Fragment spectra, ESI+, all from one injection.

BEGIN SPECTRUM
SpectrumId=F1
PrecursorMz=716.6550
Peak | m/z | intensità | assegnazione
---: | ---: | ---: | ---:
1 | 81.070 | 0.19 | C6H9+
2 | 83.086 | 0.62 | C6H11+
3 | 85.101 | 0.22 | C6H13+
4 | 89.060 | 0.52 | 
5 | 93.070 | 0.23 | C7H9+
6 | 95.085 | 0.57 | C7H11+
7 | 97.101 | 1.00 | C7H13+
8 | 111.117 | 0.43 | C8H15+
9 | 121.101 | 0.66 | C9H13+
10 | 125.132 | 0.30 | C9H17+
11 | 133.086 | 0.55 | 
12 | 135.117 | 0.36 | C10H15+
13 | 149.133 | 0.24 | C11H17+
14 | 163.148 | 0.28 | C12H19+
15 | 269.227 | 0.18 | C20H29+
16 | 287.238 | 0.28 | 
17 | 305.248 | 0.90 | C20H33O2+
END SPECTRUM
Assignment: Tentative composition C46H86NO4+. Estimated probability 0.61. RT 1184 s. Energy setting: 30.
Chance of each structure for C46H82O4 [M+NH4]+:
- CCCCCC=CCC=CCC=CCC=CCCCC(=O)OC(CCCCCCCCCCCCCCCCC)CCCCCCCC(=O)O (in silico), p=0.11
- 10-[(Z)-hexacos-15-enoyl]oxyicosa-11,14,17-trienoic acid, CCC=CCC=CCC=CC(CCCCCCCCC(=O)O)OC(=O)CCCCCCCCCCCCCC=CCCCCCCCCCC, p=0.04
- other, p=0.85

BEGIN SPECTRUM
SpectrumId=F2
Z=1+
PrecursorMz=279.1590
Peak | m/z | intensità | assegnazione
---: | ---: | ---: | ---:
1 | 53.419 | 0.06 | 
2 | 57.070 | 0.05 | C4H9+
3 | 58.248 | 0.04 | 
4 | 63.245 | 0.05 | 
5 | 149.023 | 1.00 | C8H5O3+ (C8H18O lost)
END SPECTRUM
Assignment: Ion formula C16H23O4+; adduct and structure open. Class: Benzene and substituted derivatives. A better scan would help confirm this. Estimated probability 0.98. RT 1184 s. Energy setting: 30.
Chance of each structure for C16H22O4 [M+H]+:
- Dibutyl phthalate, CCCCOC(=O)c1ccccc1C(=O)OCCCC, p=0.23
- Diisobutyl phthalate, CC(C)COC(=O)c1ccccc1C(=O)OCC(C)C, p=0.04
- Octyl hydrogen phthalate, CCCCCCCCOC(=O)c1ccccc1C(=O)O, p=0.04
- other, p=0.69

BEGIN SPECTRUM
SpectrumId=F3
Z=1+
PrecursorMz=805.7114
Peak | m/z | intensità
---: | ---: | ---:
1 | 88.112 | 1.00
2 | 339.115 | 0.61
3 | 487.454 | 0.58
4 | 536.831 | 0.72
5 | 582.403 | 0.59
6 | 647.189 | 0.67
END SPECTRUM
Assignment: Tentative composition C50H94NO6+. The selected precursor is its M+1 isotope peak. RT 1184 s. Energy setting: 30.

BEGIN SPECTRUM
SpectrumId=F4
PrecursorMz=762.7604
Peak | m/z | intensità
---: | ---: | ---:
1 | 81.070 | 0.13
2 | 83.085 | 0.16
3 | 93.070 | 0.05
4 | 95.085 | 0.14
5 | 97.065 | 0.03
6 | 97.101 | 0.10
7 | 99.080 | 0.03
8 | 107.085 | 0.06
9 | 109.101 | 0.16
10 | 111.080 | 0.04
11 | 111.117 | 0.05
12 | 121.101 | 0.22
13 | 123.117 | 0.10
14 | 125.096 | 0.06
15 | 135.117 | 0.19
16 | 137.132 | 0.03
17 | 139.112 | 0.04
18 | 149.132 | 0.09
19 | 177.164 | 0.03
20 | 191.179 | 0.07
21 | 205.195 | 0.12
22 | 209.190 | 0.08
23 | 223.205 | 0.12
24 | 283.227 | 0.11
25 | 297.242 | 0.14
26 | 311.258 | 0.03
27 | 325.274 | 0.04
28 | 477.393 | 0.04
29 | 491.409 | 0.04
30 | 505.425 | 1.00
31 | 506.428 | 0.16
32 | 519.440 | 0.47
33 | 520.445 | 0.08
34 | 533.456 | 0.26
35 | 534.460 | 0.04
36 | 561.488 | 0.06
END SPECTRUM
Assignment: Low-mass fragments fit 149.132 C11H17+, 135.117 C10H15+, 125.096 C8H13O+, 123.117 C9H15+, 121.101 C9H13+, 109.101 C8H13+, 107.085 C8H11+, 97.101 C7H13+, 95.085 C7H11+, 83.085 C6H11+, 81.070 C6H9+. The spectrum may be mixed. RT 1184 s. Energy setting: 30.

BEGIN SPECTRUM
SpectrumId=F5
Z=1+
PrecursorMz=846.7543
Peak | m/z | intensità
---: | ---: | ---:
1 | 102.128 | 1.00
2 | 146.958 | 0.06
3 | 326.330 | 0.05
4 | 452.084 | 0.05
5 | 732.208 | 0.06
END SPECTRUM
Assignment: Tentative composition C53H100NO6+. Estimated probability 0.72. RT 1184 s. Energy setting: 30.

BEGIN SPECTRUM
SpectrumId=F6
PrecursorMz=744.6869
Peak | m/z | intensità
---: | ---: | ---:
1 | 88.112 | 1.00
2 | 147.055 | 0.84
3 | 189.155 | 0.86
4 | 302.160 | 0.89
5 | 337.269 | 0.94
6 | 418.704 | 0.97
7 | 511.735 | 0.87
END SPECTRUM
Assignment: Tentative composition C48H90NO4+. A better scan would help confirm this. Much of the strong signal is not assigned to this ion. RT 1184 s. Energy setting: 30.

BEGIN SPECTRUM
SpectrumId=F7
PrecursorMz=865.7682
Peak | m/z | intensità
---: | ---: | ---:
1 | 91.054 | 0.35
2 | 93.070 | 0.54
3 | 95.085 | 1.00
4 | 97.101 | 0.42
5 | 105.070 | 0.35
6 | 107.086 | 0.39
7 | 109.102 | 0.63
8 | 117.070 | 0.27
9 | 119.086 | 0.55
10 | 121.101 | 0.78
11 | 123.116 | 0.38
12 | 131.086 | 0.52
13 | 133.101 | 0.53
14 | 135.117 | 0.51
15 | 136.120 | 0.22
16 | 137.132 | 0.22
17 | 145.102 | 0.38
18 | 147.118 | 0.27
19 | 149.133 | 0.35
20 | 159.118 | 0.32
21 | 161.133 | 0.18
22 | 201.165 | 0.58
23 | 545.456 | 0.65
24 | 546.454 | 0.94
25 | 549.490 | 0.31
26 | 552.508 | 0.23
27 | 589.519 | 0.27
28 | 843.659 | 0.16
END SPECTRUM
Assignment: Tentative composition C53H102NO7+. The spectrum may be mixed. RT 1185 s. Energy setting: 30.

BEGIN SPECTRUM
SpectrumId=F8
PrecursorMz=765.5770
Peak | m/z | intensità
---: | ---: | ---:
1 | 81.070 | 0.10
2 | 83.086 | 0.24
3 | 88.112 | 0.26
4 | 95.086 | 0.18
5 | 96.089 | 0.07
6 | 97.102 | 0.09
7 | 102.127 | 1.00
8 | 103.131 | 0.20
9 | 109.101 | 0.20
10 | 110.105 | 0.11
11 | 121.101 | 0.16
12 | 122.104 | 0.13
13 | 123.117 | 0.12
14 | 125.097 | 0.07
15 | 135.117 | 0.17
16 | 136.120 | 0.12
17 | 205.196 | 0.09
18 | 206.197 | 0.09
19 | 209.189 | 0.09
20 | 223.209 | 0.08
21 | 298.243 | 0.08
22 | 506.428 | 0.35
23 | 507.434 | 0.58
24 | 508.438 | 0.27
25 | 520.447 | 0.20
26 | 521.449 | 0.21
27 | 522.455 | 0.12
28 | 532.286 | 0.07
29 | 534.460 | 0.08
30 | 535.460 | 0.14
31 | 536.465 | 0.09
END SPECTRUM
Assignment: Low-mass fragments fit 135.117 C10H15+, 121.101 C9H13+, 109.101 C8H13+, 102.127 C6H16N+, 95.086 C7H11+, 88.112 C5H14N+, 83.086 C6H11+, 81.070 C6H9+. The spectrum may be mixed. RT 1185 s. Energy setting: 30.

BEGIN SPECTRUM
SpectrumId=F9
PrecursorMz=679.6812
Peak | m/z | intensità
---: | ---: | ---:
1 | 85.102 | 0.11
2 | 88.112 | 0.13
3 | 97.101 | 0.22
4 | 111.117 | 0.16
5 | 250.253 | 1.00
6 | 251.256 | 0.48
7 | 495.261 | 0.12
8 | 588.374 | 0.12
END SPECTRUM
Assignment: Tentative composition C44H88NO3+. The selected precursor is its M+1 isotope peak. Estimated probability 0.71. RT 1185 s. Energy setting: 30.

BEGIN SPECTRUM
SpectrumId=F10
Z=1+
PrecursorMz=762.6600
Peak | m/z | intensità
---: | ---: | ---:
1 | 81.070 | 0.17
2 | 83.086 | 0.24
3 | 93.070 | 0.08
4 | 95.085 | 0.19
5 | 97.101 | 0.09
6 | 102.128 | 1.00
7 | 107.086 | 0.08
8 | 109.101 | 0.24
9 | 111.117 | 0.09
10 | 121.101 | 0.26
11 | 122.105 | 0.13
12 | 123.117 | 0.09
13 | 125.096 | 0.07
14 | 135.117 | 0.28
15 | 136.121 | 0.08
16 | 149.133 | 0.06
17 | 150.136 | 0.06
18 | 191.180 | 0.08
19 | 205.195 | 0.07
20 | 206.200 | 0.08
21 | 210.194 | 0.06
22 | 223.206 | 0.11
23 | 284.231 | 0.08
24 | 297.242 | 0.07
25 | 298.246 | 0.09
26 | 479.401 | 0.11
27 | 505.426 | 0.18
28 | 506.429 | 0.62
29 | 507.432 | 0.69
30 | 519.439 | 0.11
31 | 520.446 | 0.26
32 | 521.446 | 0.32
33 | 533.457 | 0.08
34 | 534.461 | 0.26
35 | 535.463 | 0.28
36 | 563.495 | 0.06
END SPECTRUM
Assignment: Ion formula C47H88NO6+; adduct and structure open. RT 1185 s. Energy setting: 30.

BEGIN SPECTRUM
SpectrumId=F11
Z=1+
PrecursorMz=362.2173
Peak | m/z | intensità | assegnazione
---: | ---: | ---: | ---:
1 | 60.081 | 0.27 | C3H10N+
2 | 65.012 | 0.26 | 
3 | 74.096 | 0.25 | C4H12N+
4 | 86.090 | 0.23 | 
5 | 88.112 | 1.00 | C5H14N+
6 | 173.919 | 0.26 | 
7 | 196.824 | 0.27 | 
8 | 219.017 | 0.25 | 
END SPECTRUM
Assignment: Tentative composition C17H32NO7+. A better scan would help confirm this. Estimated probability 0.82. RT 1185 s. Energy setting: 30.
Chance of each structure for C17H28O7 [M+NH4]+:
- [6-oxo-6-(2-prop-2-enoyloxyethoxy)hexyl] 6-hydroxyhexanoate, C=CC(=O)OCCOC(=O)CCCCCOC(=O)CCCCCO, p=0.19
- other, p=0.81

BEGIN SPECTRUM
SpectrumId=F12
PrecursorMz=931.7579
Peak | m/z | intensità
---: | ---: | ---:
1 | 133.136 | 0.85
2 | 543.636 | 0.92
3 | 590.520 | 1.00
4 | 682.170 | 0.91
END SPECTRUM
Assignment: Tentative composition C60H100NO6+. The selected precursor is its M+1 isotope peak. RT 1186 s. Energy setting: 30.

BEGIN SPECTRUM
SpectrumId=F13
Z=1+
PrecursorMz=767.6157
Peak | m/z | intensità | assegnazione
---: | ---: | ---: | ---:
1 | 102.128 | 1.00 | 
2 | 109.102 | 0.48 | C8H13+
3 | 133.158 | 0.43 | 
4 | 505.422 | 0.64 | C30H58NaO4+
5 | 506.430 | 0.68 | 
6 | 528.415 | 0.95 | 
7 | 534.453 | 0.58 | 
8 | 542.425 | 0.50 | 
9 | 767.612 | 0.96 | C47H84NaO6+ precursor
END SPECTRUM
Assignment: Ion formula C47H84NaO6+; adduct and structure open. Another ion of the same compound would help confirm this. Estimated probability 0.95. RT 1186 s. Energy setting: 30.

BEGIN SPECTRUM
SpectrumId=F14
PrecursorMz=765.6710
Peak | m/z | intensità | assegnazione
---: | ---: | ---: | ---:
1 | 83.086 | 0.08 | C6H11+
2 | 88.112 | 0.12 | C5H14N+
3 | 102.127 | 1.00 | C6H16N+
4 | 103.131 | 0.09 | 
5 | 121.101 | 0.08 | C9H13+
6 | 478.090 | 0.06 | 
7 | 506.427 | 0.10 | 
8 | 507.435 | 0.15 | C27H59N2O6+
9 | 508.435 | 0.13 | C31H58NO4+
10 | 521.445 | 0.07 | 
11 | 522.451 | 0.09 | C32H60NO4+
12 | 535.459 | 0.07 | 
13 | 536.465 | 0.10 | C33H62NO4+
14 | 611.819 | 0.06 | 
END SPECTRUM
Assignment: Tentative composition C46H89N2O6+. Another ion of the same compound would help confirm this. Estimated probability 0.74. RT 1186 s. Energy setting: 30.

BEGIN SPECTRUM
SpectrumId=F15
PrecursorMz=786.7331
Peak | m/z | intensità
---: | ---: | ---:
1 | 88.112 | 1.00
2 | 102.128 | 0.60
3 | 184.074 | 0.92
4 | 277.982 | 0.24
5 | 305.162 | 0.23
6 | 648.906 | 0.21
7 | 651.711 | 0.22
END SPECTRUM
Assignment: Low-mass fragments fit 102.128 C6H16N+, 88.112 C5H14N+. RT 1186 s. Energy setting: 30.

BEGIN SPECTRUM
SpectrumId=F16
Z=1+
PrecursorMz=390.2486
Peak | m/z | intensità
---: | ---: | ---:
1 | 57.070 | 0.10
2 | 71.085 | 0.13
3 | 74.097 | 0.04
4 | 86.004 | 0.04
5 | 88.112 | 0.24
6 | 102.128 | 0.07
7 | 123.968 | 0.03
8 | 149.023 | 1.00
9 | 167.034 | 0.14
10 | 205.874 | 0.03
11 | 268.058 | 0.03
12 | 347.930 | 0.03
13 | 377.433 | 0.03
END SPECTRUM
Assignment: Low-mass fragments fit 102.128 C6H16N+, 88.112 C5H14N+, 71.085 C5H11+, 57.070 C4H9+. RT 1186 s. Energy setting: 30.

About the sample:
Instrument: Thermo Orbitrap ID-X Tribrid
Sample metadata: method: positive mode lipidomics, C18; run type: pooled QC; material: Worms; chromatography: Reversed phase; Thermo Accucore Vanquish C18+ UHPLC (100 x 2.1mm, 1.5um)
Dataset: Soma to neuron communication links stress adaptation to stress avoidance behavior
